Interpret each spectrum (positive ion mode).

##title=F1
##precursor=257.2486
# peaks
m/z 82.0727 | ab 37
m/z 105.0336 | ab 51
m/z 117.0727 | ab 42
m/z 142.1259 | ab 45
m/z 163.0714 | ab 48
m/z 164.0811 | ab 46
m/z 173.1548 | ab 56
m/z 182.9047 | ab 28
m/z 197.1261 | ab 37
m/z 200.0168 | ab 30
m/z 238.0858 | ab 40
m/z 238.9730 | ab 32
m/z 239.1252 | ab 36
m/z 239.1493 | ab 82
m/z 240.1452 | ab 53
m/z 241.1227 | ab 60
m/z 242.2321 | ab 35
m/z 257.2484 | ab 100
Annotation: Tentative composition C16H33O2+. A better scan would help confirm this. Some main peaks are unassigned, so the spectrum may be mixed. RT 164 s.

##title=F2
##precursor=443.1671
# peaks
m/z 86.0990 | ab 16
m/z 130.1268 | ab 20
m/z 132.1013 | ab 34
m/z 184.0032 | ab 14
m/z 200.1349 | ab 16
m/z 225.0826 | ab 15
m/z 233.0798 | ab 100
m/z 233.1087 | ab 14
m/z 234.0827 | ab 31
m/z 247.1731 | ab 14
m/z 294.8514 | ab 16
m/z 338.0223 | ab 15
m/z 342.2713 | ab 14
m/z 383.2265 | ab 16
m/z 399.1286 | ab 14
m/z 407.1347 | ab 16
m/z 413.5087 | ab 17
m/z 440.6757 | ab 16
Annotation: Tentative composition C22H28NaO8+. A better scan would help confirm this. Some main peaks are unassigned, so the spectrum may be mixed. RT 164 s.

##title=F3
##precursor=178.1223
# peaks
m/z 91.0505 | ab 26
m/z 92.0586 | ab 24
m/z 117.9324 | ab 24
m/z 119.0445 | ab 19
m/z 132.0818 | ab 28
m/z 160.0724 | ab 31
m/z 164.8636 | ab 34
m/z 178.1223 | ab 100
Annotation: Tentative composition C11H16NO+. The call may need more than this one scan. Some main peaks are unassigned, so the spectrum may be mixed. RT 165 s.

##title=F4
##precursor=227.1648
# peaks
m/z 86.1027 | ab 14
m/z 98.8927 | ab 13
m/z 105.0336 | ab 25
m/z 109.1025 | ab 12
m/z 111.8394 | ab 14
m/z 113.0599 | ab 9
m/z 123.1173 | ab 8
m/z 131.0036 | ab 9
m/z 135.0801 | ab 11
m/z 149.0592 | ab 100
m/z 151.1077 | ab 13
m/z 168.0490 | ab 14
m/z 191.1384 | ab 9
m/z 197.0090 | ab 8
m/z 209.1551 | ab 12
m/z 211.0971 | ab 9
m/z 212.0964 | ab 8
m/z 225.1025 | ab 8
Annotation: Tentative composition C13H23O3+. Some main peaks are unassigned, so the spectrum may be mixed. RT 168 s.

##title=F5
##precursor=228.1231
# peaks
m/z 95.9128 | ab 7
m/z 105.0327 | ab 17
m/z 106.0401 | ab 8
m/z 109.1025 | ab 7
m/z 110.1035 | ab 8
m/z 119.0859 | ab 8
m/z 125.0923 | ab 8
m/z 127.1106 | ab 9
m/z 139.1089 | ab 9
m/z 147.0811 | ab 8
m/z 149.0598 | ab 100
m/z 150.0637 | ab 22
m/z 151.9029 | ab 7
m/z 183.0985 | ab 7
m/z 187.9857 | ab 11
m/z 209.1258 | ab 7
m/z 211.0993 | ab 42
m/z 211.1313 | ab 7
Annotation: Tentative composition C11H18NO4+. A better scan would help confirm this. Estimated probability 0.88. RT 169 s.
Ranked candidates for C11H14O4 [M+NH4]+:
  2-(2-Hydroxyethoxy)ethyl benzoate, O=C(OCCOCCO)c1ccccc1 0.11
  none of these 0.89

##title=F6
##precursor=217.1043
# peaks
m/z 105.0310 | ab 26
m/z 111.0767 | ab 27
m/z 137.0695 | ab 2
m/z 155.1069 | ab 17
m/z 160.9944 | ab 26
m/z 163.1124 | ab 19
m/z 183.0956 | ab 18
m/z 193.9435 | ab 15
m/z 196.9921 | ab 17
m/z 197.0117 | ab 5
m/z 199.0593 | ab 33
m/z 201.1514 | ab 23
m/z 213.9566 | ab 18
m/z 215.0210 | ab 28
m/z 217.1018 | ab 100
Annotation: No formula scored well. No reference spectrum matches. RT 173 s.

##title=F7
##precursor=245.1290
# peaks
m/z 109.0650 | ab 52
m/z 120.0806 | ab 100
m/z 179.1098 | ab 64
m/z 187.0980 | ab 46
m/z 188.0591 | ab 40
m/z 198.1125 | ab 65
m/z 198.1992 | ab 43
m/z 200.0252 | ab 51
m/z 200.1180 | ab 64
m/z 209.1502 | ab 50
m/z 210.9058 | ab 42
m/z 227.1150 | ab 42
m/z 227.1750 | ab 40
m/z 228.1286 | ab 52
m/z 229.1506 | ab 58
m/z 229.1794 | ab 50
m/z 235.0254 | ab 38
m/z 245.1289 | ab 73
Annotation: Peaks explained: 120.0806 C8H10N+, 109.0650 C7H9O+. Ion C14H17N2O2+, likely [M+H]+ of C14H16N2O2; structure open. Some main peaks are unassigned, so the spectrum may be mixed. RT 175 s.

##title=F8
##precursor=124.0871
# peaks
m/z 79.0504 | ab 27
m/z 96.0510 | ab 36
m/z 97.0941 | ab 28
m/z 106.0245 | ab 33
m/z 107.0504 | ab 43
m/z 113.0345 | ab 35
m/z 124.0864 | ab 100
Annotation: Ion formula C6H10N3+; adduct and structure open. A better scan would help confirm this. Some main peaks are unassigned, so the spectrum may be mixed. RT 178 s.

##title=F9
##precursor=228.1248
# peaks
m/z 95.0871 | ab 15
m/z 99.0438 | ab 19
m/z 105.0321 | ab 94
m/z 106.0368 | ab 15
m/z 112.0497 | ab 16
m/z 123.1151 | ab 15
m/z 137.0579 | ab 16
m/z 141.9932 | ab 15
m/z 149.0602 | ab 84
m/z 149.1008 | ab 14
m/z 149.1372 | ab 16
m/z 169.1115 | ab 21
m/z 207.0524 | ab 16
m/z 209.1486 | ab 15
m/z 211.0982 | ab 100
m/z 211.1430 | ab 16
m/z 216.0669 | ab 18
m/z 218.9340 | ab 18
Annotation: Precursor loses NH3 to 211.0982. Ion formula C11H18NO4+; adduct and structure open. A better scan would help confirm this. Some main peaks are unassigned, so the spectrum may be mixed. RT 188 s.

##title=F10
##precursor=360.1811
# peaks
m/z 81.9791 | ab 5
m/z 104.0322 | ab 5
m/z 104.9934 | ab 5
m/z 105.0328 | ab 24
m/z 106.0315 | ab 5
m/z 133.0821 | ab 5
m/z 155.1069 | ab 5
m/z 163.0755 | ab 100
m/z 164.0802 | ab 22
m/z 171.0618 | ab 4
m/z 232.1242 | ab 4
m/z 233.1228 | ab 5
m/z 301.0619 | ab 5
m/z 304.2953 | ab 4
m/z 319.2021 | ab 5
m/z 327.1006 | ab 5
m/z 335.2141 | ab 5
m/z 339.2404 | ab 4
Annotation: Ion formula C20H26NO5+; adduct and structure open. A better scan would help confirm this. Estimated probability 0.97. RT 189 s.

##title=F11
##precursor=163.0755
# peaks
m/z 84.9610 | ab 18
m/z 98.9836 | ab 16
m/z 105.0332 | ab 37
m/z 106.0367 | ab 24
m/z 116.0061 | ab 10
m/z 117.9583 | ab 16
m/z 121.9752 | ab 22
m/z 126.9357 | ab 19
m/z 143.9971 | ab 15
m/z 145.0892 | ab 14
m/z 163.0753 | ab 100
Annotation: Ion formula C10H11O2+; adduct and structure open. May be an in-source fragment. RT 191 s.

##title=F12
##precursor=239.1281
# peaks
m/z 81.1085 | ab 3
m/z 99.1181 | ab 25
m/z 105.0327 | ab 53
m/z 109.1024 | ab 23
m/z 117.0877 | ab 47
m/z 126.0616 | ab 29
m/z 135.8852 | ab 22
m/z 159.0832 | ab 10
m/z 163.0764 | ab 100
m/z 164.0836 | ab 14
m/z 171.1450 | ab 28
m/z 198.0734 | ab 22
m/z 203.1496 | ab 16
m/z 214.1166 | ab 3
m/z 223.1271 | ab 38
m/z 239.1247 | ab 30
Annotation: Assigned ions: 163.0764 C10H11O2+, 105.0327 C7H5O+. Ion C13H19O4+, likely [M+H]+ of C13H18O4; structure open. RT 196 s.

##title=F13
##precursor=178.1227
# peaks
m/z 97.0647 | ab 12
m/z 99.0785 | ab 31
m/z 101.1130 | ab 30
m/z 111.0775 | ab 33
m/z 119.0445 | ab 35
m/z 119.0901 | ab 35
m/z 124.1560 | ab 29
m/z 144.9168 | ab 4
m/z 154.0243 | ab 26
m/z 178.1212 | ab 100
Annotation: Tentative composition C11H16NO+. A better scan would help confirm this. Some main peaks are unassigned, so the spectrum may be mixed. RT 199 s.

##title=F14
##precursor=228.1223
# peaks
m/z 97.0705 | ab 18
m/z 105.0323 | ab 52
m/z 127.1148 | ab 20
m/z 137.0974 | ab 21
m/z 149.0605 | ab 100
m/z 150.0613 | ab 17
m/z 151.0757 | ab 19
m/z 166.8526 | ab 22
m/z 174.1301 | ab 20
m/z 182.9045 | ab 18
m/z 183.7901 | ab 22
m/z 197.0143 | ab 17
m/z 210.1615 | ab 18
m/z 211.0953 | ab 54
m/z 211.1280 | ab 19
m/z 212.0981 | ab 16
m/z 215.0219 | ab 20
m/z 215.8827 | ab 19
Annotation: Precursor loses NH3 to 211.0953. Tentative composition C11H18NO4+. A better scan would help confirm this. RT 200 s.

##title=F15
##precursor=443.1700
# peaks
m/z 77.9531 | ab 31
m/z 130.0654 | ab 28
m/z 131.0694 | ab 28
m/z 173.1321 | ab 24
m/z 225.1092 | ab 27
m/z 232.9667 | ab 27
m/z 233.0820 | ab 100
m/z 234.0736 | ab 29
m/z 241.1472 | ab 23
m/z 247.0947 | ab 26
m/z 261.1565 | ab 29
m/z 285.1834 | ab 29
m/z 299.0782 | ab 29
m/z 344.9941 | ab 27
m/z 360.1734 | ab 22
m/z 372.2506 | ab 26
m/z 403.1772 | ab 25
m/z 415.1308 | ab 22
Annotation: Low-mass fragments fit 173.1321 C13H17+, 130.0654 C9H8N+. No formula scored well. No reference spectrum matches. RT 206 s.

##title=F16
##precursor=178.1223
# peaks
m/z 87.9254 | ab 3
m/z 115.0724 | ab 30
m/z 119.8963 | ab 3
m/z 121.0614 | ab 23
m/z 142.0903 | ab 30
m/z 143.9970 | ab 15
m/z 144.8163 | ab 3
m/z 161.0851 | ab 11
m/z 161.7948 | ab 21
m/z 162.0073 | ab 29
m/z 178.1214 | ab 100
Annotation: Tentative composition C11H16NO+. A better scan would help confirm this. RT 207 s.

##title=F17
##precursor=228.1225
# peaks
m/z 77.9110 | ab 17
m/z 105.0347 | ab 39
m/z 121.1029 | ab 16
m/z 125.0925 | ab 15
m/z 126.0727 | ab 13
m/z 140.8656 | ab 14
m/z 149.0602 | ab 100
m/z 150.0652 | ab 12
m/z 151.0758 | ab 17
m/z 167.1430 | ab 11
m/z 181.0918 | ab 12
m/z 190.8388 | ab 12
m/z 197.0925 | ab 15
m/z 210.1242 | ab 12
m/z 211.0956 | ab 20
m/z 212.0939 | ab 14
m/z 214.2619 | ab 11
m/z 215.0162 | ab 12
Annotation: Precursor loses NH3 to 211.0956. Ion formula C11H18NO4+; adduct and structure open. A better scan would help confirm this. Some main peaks are unassigned, so the spectrum may be mixed. RT 207 s.

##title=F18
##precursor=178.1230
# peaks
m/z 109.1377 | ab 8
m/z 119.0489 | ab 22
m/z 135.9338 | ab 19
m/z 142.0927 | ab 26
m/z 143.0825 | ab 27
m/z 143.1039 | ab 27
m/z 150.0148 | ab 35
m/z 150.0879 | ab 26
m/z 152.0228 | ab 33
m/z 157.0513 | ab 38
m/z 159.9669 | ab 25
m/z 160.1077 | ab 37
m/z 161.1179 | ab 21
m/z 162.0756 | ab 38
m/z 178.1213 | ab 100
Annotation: Precursor loses C3H9N to 119.0489. Tentative composition C11H16NO+. Some main peaks are unassigned, so the spectrum may be mixed. RT 211 s.

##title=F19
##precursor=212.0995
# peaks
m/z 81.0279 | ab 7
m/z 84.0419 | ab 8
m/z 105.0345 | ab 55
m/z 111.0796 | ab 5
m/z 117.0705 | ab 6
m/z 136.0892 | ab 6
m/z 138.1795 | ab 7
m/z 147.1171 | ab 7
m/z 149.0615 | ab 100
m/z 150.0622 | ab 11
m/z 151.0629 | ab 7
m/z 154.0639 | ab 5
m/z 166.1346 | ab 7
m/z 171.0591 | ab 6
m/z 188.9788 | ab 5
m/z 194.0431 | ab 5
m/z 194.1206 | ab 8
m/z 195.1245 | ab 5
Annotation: No formula scored well. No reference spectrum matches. RT 211 s.

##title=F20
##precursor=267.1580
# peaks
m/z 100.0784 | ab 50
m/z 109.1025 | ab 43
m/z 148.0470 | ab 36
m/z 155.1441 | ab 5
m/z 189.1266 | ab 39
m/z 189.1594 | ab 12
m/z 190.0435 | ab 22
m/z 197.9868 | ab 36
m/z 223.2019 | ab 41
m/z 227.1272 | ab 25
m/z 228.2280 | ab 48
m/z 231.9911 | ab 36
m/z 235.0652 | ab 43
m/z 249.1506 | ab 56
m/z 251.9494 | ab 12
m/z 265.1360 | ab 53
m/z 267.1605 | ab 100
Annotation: Ion formula C15H23O4+; adduct and structure open. A better scan would help confirm this. Some main peaks are unassigned, so the spectrum may be mixed. RT 212 s.

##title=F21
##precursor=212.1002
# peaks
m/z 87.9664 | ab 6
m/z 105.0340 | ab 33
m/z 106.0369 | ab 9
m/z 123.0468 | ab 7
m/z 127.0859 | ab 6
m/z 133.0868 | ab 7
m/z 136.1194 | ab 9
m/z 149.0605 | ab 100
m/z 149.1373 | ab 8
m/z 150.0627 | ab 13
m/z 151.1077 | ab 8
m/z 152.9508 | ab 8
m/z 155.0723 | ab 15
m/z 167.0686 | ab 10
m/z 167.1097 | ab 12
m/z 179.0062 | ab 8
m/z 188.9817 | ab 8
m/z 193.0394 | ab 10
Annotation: Low-mass fragments fit 151.1077 C5H15N2O3+, 133.0868 C6H13O3+. No formula scored well. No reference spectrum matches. RT 214 s.

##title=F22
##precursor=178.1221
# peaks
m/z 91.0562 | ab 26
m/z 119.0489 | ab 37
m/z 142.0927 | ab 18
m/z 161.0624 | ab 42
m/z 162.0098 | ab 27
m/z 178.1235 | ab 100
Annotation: Precursor loses C3H9N to 119.0489. Tentative composition C11H16NO+. A better scan would help confirm this. RT 215 s.

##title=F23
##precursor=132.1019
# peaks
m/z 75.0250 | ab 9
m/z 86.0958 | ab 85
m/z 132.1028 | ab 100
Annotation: Precursor loses CH2O2 to 86.0958. Ion C6H14NO2+, likely [M+H]+ of C6H13NO2; structure open. A better scan would help confirm this. Estimated probability 0.89. RT 222 s.
Ranked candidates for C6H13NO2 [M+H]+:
  Isoleucine, CCC(C)C(N)C(=O)O 0.23
  Leucine, CC(C)CC(N)C(=O)O 0.03
  none of these 0.74

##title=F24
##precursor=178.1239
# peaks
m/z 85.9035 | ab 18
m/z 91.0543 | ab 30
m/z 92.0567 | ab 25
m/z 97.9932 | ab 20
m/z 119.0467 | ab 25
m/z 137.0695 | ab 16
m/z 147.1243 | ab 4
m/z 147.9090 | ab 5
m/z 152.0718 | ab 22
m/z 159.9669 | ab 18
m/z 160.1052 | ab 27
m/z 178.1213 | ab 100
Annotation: Tentative composition C11H16NO+. A better scan would help confirm this. RT 228 s.

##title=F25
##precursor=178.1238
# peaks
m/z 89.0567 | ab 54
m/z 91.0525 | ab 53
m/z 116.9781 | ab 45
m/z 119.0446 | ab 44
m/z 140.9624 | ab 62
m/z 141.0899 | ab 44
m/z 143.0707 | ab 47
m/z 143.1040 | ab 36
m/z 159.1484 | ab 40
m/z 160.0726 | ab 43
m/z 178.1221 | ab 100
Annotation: Ion formula C11H16NO+; adduct and structure open. A better scan would help confirm this. Some main peaks are unassigned, so the spectrum may be mixed. RT 240 s.

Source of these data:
Organism: Homo sapiens
Mass spectrometer: maXis
Preparation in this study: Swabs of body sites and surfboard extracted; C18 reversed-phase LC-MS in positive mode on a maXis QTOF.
Sample: method: C18 reversed phase, positive mode, maXis
Study: Surferbiome Ireland
